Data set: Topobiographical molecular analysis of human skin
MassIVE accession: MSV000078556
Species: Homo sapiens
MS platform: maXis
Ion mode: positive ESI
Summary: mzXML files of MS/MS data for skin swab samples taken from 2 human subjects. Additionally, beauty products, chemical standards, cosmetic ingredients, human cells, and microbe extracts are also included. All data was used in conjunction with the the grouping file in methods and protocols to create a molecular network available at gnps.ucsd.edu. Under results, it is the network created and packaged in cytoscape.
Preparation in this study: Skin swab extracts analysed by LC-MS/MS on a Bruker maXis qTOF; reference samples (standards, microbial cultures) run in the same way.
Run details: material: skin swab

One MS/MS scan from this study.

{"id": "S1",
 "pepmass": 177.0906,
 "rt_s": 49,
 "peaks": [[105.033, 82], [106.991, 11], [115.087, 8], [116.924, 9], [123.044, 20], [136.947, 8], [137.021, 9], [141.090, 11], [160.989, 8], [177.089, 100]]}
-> Tentative composition C11H13O2+. Estimated probability 0.68.
Peak assignments: 105.033 C7H5O+ loss of C4H8O | 123.044 C7H7O2+ loss of C4H6
